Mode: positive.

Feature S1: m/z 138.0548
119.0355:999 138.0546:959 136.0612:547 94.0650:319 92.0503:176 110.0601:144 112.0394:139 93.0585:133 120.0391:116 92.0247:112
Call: Fragments: 112.0394 C5H6NO2+, 110.0601 C6H8NO+, 94.0650 C6H8N+, 92.0503 C6H6N+. Ion formula C7H8NO2+; adduct and structure open. tR 0.3 min.

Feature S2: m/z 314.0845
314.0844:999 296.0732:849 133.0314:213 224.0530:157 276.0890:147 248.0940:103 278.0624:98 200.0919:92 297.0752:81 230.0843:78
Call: Fragments: 296.0732 C11H15NNaO7+, 224.0530 C8H11NNaO5+. Tentative composition C11H17NNaO8+. tR 0.3 min.
Candidates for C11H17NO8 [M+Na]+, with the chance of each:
  N-Fructosyl pyroglutamate, O=C(O)C1CCC(=O)N1CC1(O)OC(CO)C(O)C1O: 8%
  O=C(O)C1CCC(=O)N1CC1(O)OCC(O)C(O)C1O: 6%
  O=CC(OC(=O)C1CCC(=O)N1)C(O)C(O)C(O)CO (in silico): 3%
  other: 83%

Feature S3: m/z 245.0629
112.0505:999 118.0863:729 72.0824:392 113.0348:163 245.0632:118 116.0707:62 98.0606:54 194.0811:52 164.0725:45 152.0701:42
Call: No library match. No formula scored well. Fragments with one fitting formula: 113.0348 C4H5N2O2+, 112.0505 C4H6N3O+. tR 0.3 min.

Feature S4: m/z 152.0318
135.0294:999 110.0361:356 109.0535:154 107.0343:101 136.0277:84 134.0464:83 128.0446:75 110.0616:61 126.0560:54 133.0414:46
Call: Tentatively Pyroglutamic acid, O=C1CCC(C(=O)O)N1 (C5H7NO3, [M+Na]+). This ion alone may not settle the call. tR 0.4 min.

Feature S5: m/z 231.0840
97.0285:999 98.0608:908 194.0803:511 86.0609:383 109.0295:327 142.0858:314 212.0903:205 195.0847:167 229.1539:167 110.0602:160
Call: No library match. No formula scored well. Fragments with one fitting formula: 110.0602 C6H8NO+. tR 0.4 min.

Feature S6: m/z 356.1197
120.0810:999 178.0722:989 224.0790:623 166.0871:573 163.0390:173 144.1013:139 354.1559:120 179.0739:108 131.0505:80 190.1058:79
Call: Fragment formulas: 178.0722 C7H8N5O+, 120.0810 C8H10N+. [M+H]+ of C13H17N5O7; a weak lead is CC(Nc1nc(O)c2ncn(C3OC(CO)C(O)C3O)c2n1)C(=O)O or something close to it. tR 0.5 min.
Candidates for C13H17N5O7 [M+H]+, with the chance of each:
  CC(Nc1nc(O)c2ncn(C3OC(CO)C(O)C3O)c2n1)C(=O)O: 40%
  Asperopterin A, Cn1c(=O)c(COC2OC(CO)C(O)C2O)nc2c(O)nc(=N)[nH]c21: 4%
  other: 56%

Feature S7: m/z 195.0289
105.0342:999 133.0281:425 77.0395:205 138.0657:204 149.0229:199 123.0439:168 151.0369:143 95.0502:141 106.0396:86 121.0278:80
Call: C9H7O5+; most likely C9H6O5 as [M+H]+. No structure assigned. A better scan would help confirm this. tR 0.7 min.
Candidates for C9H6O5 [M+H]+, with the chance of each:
  3,6,7-Trihydroxycoumarin, O=c1oc2cc(O)c(O)cc2cc1O: 6%
  3,7,8-trihydroxychromen-2-one, O=c1oc2c(O)c(O)ccc2cc1O: 4%
  other: 90%

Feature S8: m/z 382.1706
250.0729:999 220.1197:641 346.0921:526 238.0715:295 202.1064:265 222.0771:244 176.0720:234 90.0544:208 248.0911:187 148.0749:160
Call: Ion formula C15H28NO10+; adduct and structure open. A better scan would help confirm this. tR 0.8 min.

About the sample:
Source given for the study: food metagenome
Mass spectrometer: maXis
Extract: ethanol-water
Material: food
Method: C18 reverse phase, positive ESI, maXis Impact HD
Data set: GFOP - Food - Plate1-26;28
Accession: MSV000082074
